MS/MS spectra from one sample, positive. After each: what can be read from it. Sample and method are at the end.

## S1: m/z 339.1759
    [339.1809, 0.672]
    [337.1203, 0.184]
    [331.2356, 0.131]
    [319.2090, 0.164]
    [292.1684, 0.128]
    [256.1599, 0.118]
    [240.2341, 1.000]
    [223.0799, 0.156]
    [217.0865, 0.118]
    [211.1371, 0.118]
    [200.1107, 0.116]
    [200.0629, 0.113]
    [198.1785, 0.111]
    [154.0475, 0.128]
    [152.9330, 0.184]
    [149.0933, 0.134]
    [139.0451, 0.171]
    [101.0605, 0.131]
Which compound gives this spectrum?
Tentative composition C16H28NaO6+. Another ion of the same compound would help confirm this. Some main peaks are unassigned, so the spectrum may be mixed. Eluted at 4.7 min.

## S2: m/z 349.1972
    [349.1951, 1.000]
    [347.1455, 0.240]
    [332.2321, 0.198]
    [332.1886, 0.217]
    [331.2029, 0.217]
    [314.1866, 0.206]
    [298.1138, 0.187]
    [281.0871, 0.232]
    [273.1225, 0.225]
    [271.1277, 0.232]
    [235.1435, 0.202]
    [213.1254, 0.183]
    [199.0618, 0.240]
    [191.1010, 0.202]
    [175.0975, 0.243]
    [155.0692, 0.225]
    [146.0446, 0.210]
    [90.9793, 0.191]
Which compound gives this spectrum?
Tentative composition C18H30NaO5+. Another ion of the same compound would help confirm this. Some main peaks are unassigned, so the spectrum may be mixed. Eluted at 4.1 min.

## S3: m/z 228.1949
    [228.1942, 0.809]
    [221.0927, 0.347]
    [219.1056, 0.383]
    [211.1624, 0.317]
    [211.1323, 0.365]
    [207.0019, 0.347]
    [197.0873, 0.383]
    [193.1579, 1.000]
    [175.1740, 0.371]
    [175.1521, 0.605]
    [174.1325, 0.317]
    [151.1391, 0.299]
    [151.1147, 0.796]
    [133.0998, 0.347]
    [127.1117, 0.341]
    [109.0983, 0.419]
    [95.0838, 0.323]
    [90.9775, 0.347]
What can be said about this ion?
Tentative composition C13H26NO2+. Some main peaks are unassigned, so the spectrum may be mixed. Eluted at 4.5 min.

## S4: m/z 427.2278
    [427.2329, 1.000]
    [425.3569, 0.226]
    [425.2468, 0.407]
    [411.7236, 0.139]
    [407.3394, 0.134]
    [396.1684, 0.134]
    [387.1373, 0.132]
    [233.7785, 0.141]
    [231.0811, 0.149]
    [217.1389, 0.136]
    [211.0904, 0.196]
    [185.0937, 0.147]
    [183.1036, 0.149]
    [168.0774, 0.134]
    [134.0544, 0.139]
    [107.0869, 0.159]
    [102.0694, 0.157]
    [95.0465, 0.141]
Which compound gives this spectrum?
The ion is C20H36NaO8+. Another ion of the same compound would help confirm this. Some main peaks are unassigned, so the spectrum may be mixed. Eluted at 4.2 min.

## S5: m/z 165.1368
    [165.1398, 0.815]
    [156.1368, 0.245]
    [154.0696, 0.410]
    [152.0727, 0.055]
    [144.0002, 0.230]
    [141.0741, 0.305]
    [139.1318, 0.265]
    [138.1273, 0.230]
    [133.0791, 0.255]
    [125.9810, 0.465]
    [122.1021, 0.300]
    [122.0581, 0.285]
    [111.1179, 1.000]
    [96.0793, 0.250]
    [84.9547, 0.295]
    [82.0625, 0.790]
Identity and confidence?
Tentative composition C10H17N2+. This scan alone may not settle the call. Some main peaks are unassigned, so the spectrum may be mixed. Eluted at 4.4 min.

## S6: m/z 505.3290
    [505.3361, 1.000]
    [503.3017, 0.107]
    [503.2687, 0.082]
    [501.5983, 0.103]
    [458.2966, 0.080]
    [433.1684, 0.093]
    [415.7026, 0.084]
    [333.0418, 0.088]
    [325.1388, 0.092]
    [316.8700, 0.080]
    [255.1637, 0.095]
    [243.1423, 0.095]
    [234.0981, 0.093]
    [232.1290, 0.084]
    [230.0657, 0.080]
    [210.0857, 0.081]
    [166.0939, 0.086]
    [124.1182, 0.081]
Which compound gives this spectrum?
Tentative composition C24H50NaO9+. Another ion of the same compound would help confirm this. Eluted at 4.3 min.

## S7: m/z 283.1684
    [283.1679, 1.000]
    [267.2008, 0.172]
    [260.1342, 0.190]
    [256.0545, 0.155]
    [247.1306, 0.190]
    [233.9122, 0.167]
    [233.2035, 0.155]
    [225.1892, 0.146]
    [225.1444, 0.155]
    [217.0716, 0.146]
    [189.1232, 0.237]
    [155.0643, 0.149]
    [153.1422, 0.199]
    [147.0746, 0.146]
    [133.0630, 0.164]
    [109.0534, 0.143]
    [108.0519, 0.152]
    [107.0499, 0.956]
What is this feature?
Tentative composition C19H23O2+. This scan alone may not settle the call. Some main peaks are unassigned, so the spectrum may be mixed. Eluted at 4.5 min.

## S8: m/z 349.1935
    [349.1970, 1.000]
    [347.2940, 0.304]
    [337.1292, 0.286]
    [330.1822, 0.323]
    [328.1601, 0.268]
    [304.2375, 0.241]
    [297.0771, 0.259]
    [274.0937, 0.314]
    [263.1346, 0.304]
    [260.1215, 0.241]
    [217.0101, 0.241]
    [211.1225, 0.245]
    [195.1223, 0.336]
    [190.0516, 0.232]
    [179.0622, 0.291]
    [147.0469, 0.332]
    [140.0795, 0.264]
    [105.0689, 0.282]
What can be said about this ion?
Tentative composition C18H30NaO5+. Another ion of the same compound would help confirm this. Some main peaks are unassigned, so the spectrum may be mixed. Eluted at 4.1 min.

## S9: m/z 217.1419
    [217.1432, 1.000] [precursor]
    [215.0269, 0.055]
    [199.1328, 0.675] [C11H19O3+ (H2O lost)]
    [189.1074, 0.156]
    [175.0792, 0.078]
    [173.1018, 0.059]
    [171.1346, 0.059]
    [171.1024, 0.089] [C9H15O3+ (C2H6O lost)]
    [153.0902, 0.182] [C9H13O2+ (C2H8O2 lost)]
    [137.0947, 0.053] [C9H13O+ (C2H8O3 lost)]
    [125.0956, 0.548] [C8H13O+ (C3H8O3 lost)]
    [115.0764, 0.055] [C6H11O2+]
    [107.0862, 0.103] [C8H11+]
    [102.9499, 0.052]
    [97.0993, 0.134] [C7H13+]
    [91.0561, 0.079]
    [89.0796, 0.068]
    [83.0830, 0.064]
Identity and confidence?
[M+H]+ of C11H20O4; best candidate, uncertain: azelaic acid monoethyl ester, CCOC(=O)CCCCCCCC(=O)O. Confidence 0.65. Eluted at 4.4 min.
Candidates for C11H20O4 [M+H]+, with the chance of each: azelaic acid monoethyl ester, CCOC(=O)CCCCCCCC(=O)O: 0.65 | other: 0.35

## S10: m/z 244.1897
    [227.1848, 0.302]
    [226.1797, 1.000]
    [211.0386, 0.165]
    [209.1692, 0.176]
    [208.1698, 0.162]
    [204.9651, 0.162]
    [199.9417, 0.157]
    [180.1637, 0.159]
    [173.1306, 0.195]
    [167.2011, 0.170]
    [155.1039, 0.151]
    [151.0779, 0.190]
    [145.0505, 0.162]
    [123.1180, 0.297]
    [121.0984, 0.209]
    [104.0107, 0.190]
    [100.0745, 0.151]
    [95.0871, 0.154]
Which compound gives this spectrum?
Tentative composition C13H26NO3+. Some main peaks are unassigned, so the spectrum may be mixed. Eluted at 4.2 min.

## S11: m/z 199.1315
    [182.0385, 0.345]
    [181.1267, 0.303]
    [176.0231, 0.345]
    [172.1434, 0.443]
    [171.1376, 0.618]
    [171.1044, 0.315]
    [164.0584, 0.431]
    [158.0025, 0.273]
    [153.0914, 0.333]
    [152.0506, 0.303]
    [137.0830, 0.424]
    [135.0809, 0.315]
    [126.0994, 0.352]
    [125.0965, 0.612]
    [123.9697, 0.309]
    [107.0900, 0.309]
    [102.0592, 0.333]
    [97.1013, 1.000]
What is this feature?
Tentative composition C11H19O3+. This scan alone may not settle the call. Eluted at 4.4 min.

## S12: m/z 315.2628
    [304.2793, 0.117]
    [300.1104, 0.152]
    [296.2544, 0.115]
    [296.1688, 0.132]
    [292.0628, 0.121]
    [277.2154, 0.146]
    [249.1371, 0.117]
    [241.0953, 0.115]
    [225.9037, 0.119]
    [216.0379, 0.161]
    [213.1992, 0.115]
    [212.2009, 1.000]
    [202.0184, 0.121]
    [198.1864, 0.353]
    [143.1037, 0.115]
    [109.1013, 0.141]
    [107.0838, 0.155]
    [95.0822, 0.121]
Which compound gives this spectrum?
Tentative composition C17H35N2O3+. This scan alone may not settle the call. Eluted at 4.2 min.

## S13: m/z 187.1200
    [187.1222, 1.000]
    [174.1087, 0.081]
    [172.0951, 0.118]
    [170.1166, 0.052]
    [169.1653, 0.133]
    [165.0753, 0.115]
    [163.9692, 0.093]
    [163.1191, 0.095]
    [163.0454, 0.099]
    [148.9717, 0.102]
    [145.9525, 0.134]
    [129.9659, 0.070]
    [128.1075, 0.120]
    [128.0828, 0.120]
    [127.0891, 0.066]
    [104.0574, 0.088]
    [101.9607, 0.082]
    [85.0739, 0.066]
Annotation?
The ion is C10H16N2Na+. Another ion of the same compound would help confirm this. Eluted at 4.4 min.

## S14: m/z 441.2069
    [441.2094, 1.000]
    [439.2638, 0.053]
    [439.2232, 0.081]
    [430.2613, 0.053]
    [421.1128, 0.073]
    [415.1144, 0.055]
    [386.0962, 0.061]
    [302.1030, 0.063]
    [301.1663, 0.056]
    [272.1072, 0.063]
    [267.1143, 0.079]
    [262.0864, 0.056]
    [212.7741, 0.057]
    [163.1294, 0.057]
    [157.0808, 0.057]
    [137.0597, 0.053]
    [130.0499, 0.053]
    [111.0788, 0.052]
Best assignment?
Tentative composition C20H34NaO9+. Another ion of the same compound would help confirm this. Eluted at 4.2 min.

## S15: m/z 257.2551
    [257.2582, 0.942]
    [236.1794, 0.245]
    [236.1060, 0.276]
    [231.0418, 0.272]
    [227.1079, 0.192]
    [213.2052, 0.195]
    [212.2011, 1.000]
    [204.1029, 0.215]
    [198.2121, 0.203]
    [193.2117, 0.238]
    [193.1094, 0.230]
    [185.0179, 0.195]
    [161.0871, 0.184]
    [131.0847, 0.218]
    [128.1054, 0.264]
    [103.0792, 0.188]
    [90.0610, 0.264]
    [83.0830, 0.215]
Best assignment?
Tentative composition C15H33N2O+. This scan alone may not settle the call. Some main peaks are unassigned, so the spectrum may be mixed. Eluted at 4.2 min.

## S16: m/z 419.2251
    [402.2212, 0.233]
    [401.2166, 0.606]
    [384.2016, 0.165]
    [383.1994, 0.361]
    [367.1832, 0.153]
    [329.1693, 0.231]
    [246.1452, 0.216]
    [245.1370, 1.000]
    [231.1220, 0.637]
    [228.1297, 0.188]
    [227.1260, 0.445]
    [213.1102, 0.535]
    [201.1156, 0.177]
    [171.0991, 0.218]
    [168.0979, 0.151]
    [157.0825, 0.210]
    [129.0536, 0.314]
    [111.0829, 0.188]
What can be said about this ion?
Tentative composition C20H35O9+. This scan alone may not settle the call. Eluted at 4.1 min.

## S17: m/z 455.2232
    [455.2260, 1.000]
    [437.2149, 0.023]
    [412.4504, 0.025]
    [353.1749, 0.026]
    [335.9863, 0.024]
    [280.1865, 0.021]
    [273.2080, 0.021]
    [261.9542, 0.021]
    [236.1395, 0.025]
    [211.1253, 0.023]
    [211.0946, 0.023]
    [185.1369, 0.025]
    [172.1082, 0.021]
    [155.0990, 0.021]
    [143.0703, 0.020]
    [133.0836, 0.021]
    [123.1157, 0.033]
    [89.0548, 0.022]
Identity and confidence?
The ion is C21H36NaO9+. Another ion of the same compound would help confirm this. Eluted at 4.4 min.

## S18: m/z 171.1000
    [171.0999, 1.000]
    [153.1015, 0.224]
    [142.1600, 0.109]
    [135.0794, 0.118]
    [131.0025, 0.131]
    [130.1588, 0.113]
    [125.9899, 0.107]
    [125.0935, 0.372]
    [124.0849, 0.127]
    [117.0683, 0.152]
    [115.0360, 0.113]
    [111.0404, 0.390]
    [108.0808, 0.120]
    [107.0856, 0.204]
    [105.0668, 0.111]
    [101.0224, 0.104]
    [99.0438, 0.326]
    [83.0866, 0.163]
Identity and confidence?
The ion is C9H15O3+. This scan alone may not settle the call. Eluted at 4.2 min.

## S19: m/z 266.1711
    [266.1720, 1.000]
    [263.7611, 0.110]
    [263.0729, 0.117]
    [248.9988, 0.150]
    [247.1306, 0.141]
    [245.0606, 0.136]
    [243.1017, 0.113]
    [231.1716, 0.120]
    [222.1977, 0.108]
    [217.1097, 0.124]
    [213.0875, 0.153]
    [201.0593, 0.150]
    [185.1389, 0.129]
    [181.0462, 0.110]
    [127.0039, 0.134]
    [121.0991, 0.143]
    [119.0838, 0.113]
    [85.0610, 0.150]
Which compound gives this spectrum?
Tentative composition C13H25NNaO3+. Another ion of the same compound would help confirm this. Eluted at 4.1 min.

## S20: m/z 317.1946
    [300.1857, 0.194]
    [299.1821, 1.000] [C16H27O5+ (H2O lost)]
    [281.1731, 0.503] [C16H25O4+ (2 H2O lost)]
    [257.1037, 0.174]
    [249.7220, 0.180]
    [199.1647, 0.399]
    [182.0844, 0.163]
    [172.1459, 0.216]
    [171.1378, 0.382] [C10H19O2+]
    [153.1301, 0.438]
    [147.0667, 0.315] [C6H11O4+]
    [129.0540, 0.666] [C6H9O3+]
    [115.0872, 0.180]
    [111.0457, 0.598] [C6H7O2+]
    [109.1014, 0.320] [C8H13+]
    [107.0847, 0.267] [C8H11+]
    [101.0582, 0.635] [C5H9O2+]
    [97.0614, 0.183]
Which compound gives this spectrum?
Tentative composition C16H29O6+. Confidence 0.80. Eluted at 4.6 min.

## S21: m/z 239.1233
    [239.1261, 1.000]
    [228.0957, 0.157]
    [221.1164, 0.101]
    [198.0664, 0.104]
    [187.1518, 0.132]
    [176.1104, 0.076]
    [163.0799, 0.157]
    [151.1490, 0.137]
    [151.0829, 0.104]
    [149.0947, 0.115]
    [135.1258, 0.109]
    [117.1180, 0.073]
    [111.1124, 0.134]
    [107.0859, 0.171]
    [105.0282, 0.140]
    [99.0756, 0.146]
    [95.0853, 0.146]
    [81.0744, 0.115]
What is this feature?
Tentative composition C11H20NaO4+. Another ion of the same compound would help confirm this. Eluted at 4.2 min.

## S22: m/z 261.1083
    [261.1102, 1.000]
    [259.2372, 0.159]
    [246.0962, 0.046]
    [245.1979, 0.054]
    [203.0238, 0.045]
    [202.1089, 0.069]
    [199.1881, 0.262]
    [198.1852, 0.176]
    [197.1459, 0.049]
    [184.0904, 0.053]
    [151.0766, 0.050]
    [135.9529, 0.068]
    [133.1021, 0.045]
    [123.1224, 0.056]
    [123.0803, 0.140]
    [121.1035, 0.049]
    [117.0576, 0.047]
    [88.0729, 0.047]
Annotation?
Tentative composition C13H18NaO4+. Another ion of the same compound would help confirm this. Eluted at 4.1 min.

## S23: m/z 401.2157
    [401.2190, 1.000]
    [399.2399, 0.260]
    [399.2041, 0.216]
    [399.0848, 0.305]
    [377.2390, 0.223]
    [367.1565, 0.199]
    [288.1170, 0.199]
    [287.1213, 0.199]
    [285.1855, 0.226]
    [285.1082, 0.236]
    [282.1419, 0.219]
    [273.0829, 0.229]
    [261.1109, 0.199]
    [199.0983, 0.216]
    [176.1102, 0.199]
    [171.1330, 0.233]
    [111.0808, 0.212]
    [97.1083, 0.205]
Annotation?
Tentative composition C20H33O8+. Another ion of the same compound would help confirm this. Some main peaks are unassigned, so the spectrum may be mixed. Eluted at 4.1 min.

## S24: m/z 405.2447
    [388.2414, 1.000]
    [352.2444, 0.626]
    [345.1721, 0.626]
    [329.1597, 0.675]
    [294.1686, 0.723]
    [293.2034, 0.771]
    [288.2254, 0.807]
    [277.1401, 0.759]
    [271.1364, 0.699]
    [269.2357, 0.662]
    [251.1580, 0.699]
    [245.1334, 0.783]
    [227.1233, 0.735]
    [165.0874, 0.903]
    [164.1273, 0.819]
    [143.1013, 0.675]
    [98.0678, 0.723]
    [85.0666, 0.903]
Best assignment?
The ion is C20H37O8+. This scan alone may not settle the call. Some main peaks are unassigned, so the spectrum may be mixed. Eluted at 4.3 min.

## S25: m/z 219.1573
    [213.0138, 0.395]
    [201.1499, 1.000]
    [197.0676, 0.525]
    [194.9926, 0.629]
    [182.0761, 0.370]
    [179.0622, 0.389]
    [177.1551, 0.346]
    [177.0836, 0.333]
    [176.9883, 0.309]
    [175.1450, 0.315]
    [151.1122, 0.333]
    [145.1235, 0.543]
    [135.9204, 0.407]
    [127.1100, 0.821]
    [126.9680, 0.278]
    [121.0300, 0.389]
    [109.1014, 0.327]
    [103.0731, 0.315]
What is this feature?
Tentatively the lipid MG 8:0 (C11H22O4, [M+H]+). Some main peaks are unassigned, so the spectrum may be mixed. Eluted at 4.3 min.

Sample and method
Sample origin: Homo sapiens
Acquired on: maXis
Material: hand skin swab
Extract: ethanol-water (1:1)
Method: maXis Impact, ESI positive
Time: 4 months after first collection (Time2)
Study: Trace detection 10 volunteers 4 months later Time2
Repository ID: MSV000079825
